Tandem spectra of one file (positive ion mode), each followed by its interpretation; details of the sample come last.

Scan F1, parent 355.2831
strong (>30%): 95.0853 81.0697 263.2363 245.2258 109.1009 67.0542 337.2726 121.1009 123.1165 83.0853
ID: Ion C21H39O4+, likely [M+H]+ of C21H38O4; structure open. (p = 0.97). Observed at 7.7 min.
Annotated peaks: 337.2726 C21H37O3+ (H2O lost); 263.2363 C18H31O+ (C3H8O3 lost); 245.2258 C18H29+; 123.1165 C9H15+; 121.1009 C9H13+; 109.1009 C8H13+; 95.0853 C7H11+; 83.0853 C6H11+; 81.0697 C6H9+; 67.0542 C5H7+

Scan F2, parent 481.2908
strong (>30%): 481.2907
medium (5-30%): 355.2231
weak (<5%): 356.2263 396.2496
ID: Ion C28H42NaO5+, likely [M+Na]+ of C28H42O5; structure open. Class: Prenol lipids. (p = 0.84). Observed at 7.7 min.
Possible structures for C28H42O5 [M+Na]+ (probability): 0.30 Chaxine B, CC(C)C(C)C=CC(C)C1CCC2C(=CC(=O)OC3(C)CCC(O)CC3=O)C(=O)CCC21C; 0.05 CC(C)C(C)C=CC(C)C1CCC2C(=CC(=O)OC3CCC(C)(O)C(=O)C3)C(=O)CCC21C; 0.65 none of these
Annotated peaks: 481.2907 C28H42NaO5+ precursor; 355.2231 C21H32NaO3+

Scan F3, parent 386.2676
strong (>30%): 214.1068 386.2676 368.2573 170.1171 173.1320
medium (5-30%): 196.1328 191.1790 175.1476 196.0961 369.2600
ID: Ion C24H36NO3+, likely [M+H]+ of C24H35NO3; structure open. (p = 0.91). Observed at 7.7 min.
Annotated peaks: 386.2676 C24H36NO3+ precursor; 368.2573 C24H34NO2+ (H2O lost); 196.1328 C11H18NO2+; 196.0961 C10H14NO3+; 191.1790 C14H23+; 175.1476 C13H19+; 173.1320 C13H17+; 170.1171 C9H16NO2+

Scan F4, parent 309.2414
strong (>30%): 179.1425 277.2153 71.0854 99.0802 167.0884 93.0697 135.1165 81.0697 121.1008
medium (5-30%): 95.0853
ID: A weak lead: FA 18:3;O methyl ester, C19H32O3, [M+H]+. (p = 0.64). Observed at 7.7 min.
Annotated peaks: 277.2153 C18H29O2+ (CH4O lost); 179.1425 C12H19O+; 135.1165 C10H15+; 121.1008 C9H13+; 99.0802 C6H11O+; 95.0853 C7H11+; 93.0697 C7H9+; 81.0697 C6H9+; 71.0854 C5H11+

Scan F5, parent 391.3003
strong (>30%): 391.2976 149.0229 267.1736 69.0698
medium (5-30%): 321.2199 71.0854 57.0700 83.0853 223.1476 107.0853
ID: Low-mass fragments fit 107.0853 C8H11+, 83.0853 C6H11+, 71.0854 C5H11+, 69.0698 C5H9+, 57.0700 C4H9+. Observed at 7.7 min.

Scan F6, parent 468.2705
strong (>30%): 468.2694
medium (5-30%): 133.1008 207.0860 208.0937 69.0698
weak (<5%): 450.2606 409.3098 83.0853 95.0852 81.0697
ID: Ion C26H39NNaO5+, likely [M+Na]+ of C26H39NO5; structure open. (p = 0.79). Observed at 7.7 min.
Annotated peaks: 468.2694 C26H39NNaO5+ precursor; 450.2606 C26H37NNaO4+ (H2O lost); 208.0937 C9H15NNaO3+; 133.1008 C10H13+; 95.0852 C7H11+; 83.0853 C6H11+; 81.0697 C6H9+; 69.0698 C5H9+

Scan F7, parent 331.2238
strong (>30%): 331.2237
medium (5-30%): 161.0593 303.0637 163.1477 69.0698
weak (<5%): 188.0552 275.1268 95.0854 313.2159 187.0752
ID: Ion formula probably C19H32NaO3+. This ion alone may not settle the call. (p = 0.88). Observed at 7.7 min.
Annotated peaks: 331.2237 C19H32NaO3+ precursor; 163.1477 C12H19+; 95.0854 C7H11+; 69.0698 C5H9+

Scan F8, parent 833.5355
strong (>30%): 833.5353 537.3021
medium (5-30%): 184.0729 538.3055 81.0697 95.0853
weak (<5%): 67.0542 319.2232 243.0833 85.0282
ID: Low-mass fragments fit 95.0853 C7H11+, 85.0282 C4H5O2+, 81.0697 C6H9+, 67.0542 C5H7+. Observed at 7.7 min.

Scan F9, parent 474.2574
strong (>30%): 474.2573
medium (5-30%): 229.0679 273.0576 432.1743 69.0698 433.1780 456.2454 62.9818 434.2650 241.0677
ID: Ion formula probably C21H42NNaO7P+. The call may need more than this one scan. Observed at 7.7 min.

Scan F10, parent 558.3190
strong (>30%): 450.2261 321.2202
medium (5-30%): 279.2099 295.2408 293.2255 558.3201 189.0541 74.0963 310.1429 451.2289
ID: Tentative formulas, best first: C35H44NO5+ 0.45. Low-mass fragments fit 74.0963 C4H12N+. Observed at 7.7 min.

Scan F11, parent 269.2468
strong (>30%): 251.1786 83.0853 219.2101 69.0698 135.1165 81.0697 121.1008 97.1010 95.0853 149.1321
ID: Composition C17H33O2+; not identified further. Class: Fatty Acyls. (p = 1.00). Observed at 7.8 min.
Possible structures for C17H34O3 [M+H-H2O]+ (probability): 0.07 methyl 7-hydroxyhexadecanoate, CCCCCCCCCC(O)CCCCCC(=O)OC; 0.07 methyl 10-hydroxyhexadecanoate, CCCCCCC(O)CCCCCCCCC(=O)OC; 0.06 methyl 8-hydroxyhexadecanoate, CCCCCCCCC(O)CCCCCCC(=O)OC; 0.05 methyl 6-hydroxyhexadecanoate, CCCCCCCCCCC(O)CCCCC(=O)OC; 0.03 methyl 9-hydroxyhexadecanoate, CCCCCCCC(O)CCCCCCCC(=O)OC; 0.72 none of these
Annotated peaks: 219.2101 C16H27+ (CH6O2 lost); 135.1165 C10H15+; 121.1008 C9H13+; 97.1010 C7H13+; 95.0853 C7H11+; 83.0853 C6H11+; 81.0697 C6H9+; 69.0698 C5H9+

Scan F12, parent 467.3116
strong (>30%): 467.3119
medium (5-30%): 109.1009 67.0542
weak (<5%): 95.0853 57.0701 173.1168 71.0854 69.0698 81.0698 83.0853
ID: Ion formula probably C28H44NaO4+. (p = 0.63). Observed at 7.8 min.
Possible structures for C28H44O4 [M+Na]+ (probability): 0.11 3beta,5alpha,9alpha-trihydroxyergosta-7,22-dien-6-one, CC(C)C(C)C=CC(C)C1CCC2C3=CC(=O)C4(O)CC(O)CCC4(C)C3(O)CCC21C; 0.89 none of these
Annotated peaks: 467.3119 C28H44NaO4+ precursor; 173.1168 C9H17O3+; 109.1009 C8H13+; 95.0853 C7H11+; 83.0853 C6H11+; 81.0698 C6H9+; 71.0854 C5H11+; 69.0698 C5H9+; 67.0542 C5H7+; 57.0701 C4H9+

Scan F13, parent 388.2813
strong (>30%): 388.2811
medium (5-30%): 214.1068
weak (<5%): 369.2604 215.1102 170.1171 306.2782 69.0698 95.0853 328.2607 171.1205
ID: Composition C22H39NNaO3+; not identified further. This ion alone may not settle the call. Observed at 7.8 min.

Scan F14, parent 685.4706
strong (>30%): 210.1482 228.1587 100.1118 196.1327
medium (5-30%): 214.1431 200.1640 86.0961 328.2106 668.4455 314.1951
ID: Ion C35H65N4O9+, likely [M+NH4]+ of C35H61N3O9; structure open. Class: Peptidomimetics. (p = 1.00). Observed at 7.8 min.
Possible structures for C35H61N3O9 [M+NH4]+ (probability): 0.10 Enniatin A1, CCC(C)C1C(=O)OC(C(C)C)C(=O)N(C)C(C(C)CC)C(=O)OC(C(C)C)C(=O)N(C)C(C(C)C)C(=O)OC(C(C)C)C(=O)N1C; 0.03 CCC(C)C1C(=O)OC(C(C)C)C(=O)N(C)C(CC(C)C)C(=O)OC(C(C)C)C(=O)N(C)C(C(C)C)C(=O)OC(C(C)C)C(=O)N1C; 0.87 none of these
Annotated peaks: 668.4455 C35H62N3O9+ (NH3 lost); 328.2106 C17H30NO5+; 314.1951 C16H28NO5+; 228.1587 C12H22NO3+; 214.1431 C11H20NO3+; 210.1482 C12H20NO2+; 200.1640 C11H22NO2+; 196.1327 C11H18NO2+; 100.1118 C6H14N+; 86.0961 C5H12N+

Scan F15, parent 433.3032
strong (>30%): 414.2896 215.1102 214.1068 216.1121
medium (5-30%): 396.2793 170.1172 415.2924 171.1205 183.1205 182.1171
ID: Low-mass fragments fit 170.1172 C9H16NO2+. Observed at 7.9 min.

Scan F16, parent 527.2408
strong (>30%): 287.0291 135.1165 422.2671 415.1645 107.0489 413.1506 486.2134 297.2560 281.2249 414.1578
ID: Low-mass fragments fit 135.1165 C10H15+, 107.0489 C7H7O+. Observed at 7.9 min.

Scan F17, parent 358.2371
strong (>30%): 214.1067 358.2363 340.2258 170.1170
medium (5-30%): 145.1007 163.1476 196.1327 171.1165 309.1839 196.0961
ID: Mass differences fit H2O to 340.2258. Low-mass fragments fit 171.1165 C13H15+, 170.1170 C9H16NO2+, 163.1476 C12H19+, 145.1007 C11H13+. Observed at 7.9 min.

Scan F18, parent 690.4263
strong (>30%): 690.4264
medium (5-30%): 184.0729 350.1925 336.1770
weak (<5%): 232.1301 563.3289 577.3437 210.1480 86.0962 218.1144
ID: Tentative formulas, best first: C35H61N3NaO9+ 0.75. The first would be C35H61N3O9 as [M+Na]+. If C35H61N3NaO9+: fragments: 577.3437 C29H50N2NaO8+, 563.3289 C28H48N2NaO8+, 350.1925 C17H29NNaO5+, 336.1770 C16H27NNaO5+, 232.1301 C12H19NNaO2+, 218.1144 C11H17NNaO2+, 210.1480 C12H20NO2+, 184.0729 C10H11NNaO+, 86.0962 C5H12N+. Observed at 7.9 min.

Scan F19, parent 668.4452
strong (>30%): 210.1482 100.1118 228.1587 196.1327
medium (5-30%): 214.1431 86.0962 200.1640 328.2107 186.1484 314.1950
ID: [M+H]+ of C35H61N3O9; a weak lead is CCC(C)C1C(=O)OC(C(C)C)C(=O)N(C)C(CC(C)C)C(=O)OC(C(C)C)C(=O)N(C)C(C(C)C)C(=O)OC(C(C)C)C(=O)N1C or something close to it. Class: Peptidomimetics. (p = 0.53). Observed at 7.9 min.
Possible structures for C35H61N3O9 [M+H]+ (probability): 0.30 Enniatin A1, CCC(C)C1C(=O)OC(C(C)C)C(=O)N(C)C(C(C)CC)C(=O)OC(C(C)C)C(=O)N(C)C(C(C)C)C(=O)OC(C(C)C)C(=O)N1C; 0.07 CCC(C)C1C(=O)OC(C(C)C)C(=O)N(C)C(CC(C)C)C(=O)OC(C(C)C)C(=O)N(C)C(C(C)C)C(=O)OC(C(C)C)C(=O)N1C; 0.04 Enniatin E, CCC(C)C1C(=O)OC(C(C)C)C(=O)N(C)C(C(C)C)C(=O)OC(C(C)C)C(=O)N(C)C(CC(C)C)C(=O)OC(C(C)C)C(=O)N1C; 0.03 CCC(C)C1C(=O)OC(C(C)C)C(=O)N(C)C(C(C)C)C(=O)OC(C(C)C)C(=O)N(C)C(C(C)C)C(=O)OC(CC(C)C)C(=O)N1C; 0.56 none of these
Annotated peaks: 328.2107 C17H30NO5+; 314.1950 C16H28NO5+; 228.1587 C12H22NO3+; 214.1431 C11H20NO3+; 210.1482 C12H20NO2+; 200.1640 C11H22NO2+; 196.1327 C11H18NO2+; 186.1484 C10H20NO2+; 100.1118 C6H14N+; 86.0962 C5H12N+

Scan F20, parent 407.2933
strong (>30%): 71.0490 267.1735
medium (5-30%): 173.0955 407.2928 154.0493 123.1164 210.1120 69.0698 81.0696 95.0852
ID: Composition C28H39O2+; not identified further. Class: Steroids and steroid derivatives. A better scan would help confirm this. (p = 0.95). Observed at 7.9 min.
Annotated peaks: 407.2928 C28H39O2+ precursor; 267.1735 C19H23O+; 173.0955 C12H13O+; 123.1164 C9H15+; 95.0852 C7H11+; 81.0696 C6H9+; 71.0490 C4H7O+; 69.0698 C5H9+

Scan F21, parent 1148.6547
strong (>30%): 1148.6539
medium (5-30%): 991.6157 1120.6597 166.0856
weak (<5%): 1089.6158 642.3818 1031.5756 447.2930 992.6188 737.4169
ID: Ion formula probably C57H91N9NaO14+. Class: Peptidomimetics. (p = 0.83). Observed at 8.0 min.
Annotated peaks: 1148.6539 C57H91N9NaO14+ precursor; 1120.6597 C56H91N9NaO13+ (CO lost); 1089.6158 C55H86N8NaO13+ (C2H5NO lost); 166.0856 C9H12NO2+

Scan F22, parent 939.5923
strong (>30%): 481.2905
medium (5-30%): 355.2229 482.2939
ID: Ion C56H84NaO10+, likely [2M+Na]+ of C28H42O5; structure open. Class: Prenol lipids. This ion alone may not settle the call. (p = 0.89). Observed at 8.0 min.
Annotated peaks: 481.2905 C28H42NaO5+; 355.2229 C21H32NaO3+

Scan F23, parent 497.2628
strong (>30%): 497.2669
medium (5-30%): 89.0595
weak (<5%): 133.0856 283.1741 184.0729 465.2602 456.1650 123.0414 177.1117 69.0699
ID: Low-mass fragments fit 133.0856 C6H13O3+, 89.0595 C4H9O2+, 69.0699 C5H9+. Commonly read as 133.0856 (polyethylene glycol unit), 89.0595 (polyethylene glycol unit), though other structures fit. Observed at 8.0 min.

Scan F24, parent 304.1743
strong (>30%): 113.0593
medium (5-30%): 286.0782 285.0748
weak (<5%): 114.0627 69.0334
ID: [M+NH4]+ of C14H22O6; best candidate, uncertain: C=C(C)C(=O)OCCOCCOCCOC(=O)C(=C)C. A better scan would help confirm this. (p = 0.58). Observed at 8.0 min.
Possible structures for C14H22O6 [M+NH4]+ (probability): 0.58 C=C(C)C(=O)OCCOCCOCCOC(=O)C(=C)C; 0.04 C=C(C)C(=O)OC(C)OC(C)OC(C)OC(=O)C(=C)C; 0.38 none of these
Annotated peaks: 113.0593 C6H9O2+

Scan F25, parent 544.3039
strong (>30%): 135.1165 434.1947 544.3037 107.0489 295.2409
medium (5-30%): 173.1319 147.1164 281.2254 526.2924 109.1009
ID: [M+H]+ of C34H41NO5; a weak lead is Phomapyrrolidone C, CC1=CC2(C)C(=C(C)C3C4CC(C)CC(C)C4C4Oc5ccc(cc5)CC5(O)N=C(O)C6(OC56)C(=O)C2C43)C1C or something close to it. (p = 0.50). Observed at 8.0 min.
Possible structures for C34H41NO5 [M+H]+ (probability): 0.26 Phomapyrrolidone C, CC1=CC2(C)C(=C(C)C3C4CC(C)CC(C)C4C4Oc5ccc(cc5)CC5(O)N=C(O)C6(OC56)C(=O)C2C43)C1C; 0.74 none of these
Annotated peaks: 544.3037 C34H42NO5+ precursor; 526.2924 C34H40NO4+ (H2O lost); 434.1947 C26H28NO5+; 295.2409 C22H31+; 281.2254 C21H29+; 173.1319 C13H17+; 147.1164 C11H15+; 135.1165 C10H15+; 109.1009 C8H13+; 107.0489 C7H7O+

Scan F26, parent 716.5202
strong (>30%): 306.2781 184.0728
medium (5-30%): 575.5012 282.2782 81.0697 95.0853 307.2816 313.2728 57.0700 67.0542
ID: Ion formula probably C39H75NO8P+. (p = 0.77). Observed at 8.0 min.
Annotated peaks: 575.5012 C37H67O4+; 313.2728 C19H37O3+; 306.2781 C20H36NO+; 282.2782 C18H36NO+; 184.0728 C5H15NO4P+; 95.0853 C7H11+; 81.0697 C6H9+; 67.0542 C5H7+; 57.0700 C4H9+

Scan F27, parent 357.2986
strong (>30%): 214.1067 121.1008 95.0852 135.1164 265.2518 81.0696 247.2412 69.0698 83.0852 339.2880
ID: Composition C21H41O4+; not identified further. Class: Glycerolipids. (p = 1.00). Observed at 8.0 min.
Annotated peaks: 339.2880 C21H39O3+ (H2O lost); 265.2518 C18H33O+ (C3H8O3 lost); 247.2412 C18H31+; 135.1164 C10H15+; 121.1008 C9H13+; 95.0852 C7H11+; 83.0852 C6H11+; 81.0696 C6H9+; 69.0698 C5H9+

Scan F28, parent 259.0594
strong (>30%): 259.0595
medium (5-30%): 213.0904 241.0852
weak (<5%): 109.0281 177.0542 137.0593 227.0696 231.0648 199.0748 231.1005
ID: Ion formula probably C14H11O5+. Observed at 8.0 min.

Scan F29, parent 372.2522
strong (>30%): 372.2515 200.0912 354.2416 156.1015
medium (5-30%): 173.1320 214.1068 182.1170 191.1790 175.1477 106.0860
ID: Ion C23H34NO3+, likely [M+H]+ of C23H33NO3; structure open. A better scan would help confirm this. (p = 0.79). Observed at 8.1 min.
Annotated peaks: 372.2515 C23H34NO3+ precursor; 354.2416 C23H32NO2+ (H2O lost); 191.1790 C14H23+; 182.1170 C10H16NO2+; 175.1477 C13H19+; 173.1320 C13H17+; 156.1015 C8H14NO2+; 106.0860 C4H12NO2+

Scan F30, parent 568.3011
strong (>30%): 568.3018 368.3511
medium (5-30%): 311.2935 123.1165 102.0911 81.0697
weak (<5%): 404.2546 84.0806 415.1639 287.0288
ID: Ion formula probably C34H43NNaO5+. This ion alone may not settle the call. Observed at 8.1 min.

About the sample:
Organism or sample type: Alternaria
MS platform: Q Exactive
Material: fungal culture extract
Time: 3 weeks
Method: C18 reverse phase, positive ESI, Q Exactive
Extract: ethyl acetate
Project: Chemical and Genetic Fungal Diversity
Keywords: LCMS, ALTERNARIA
Accession: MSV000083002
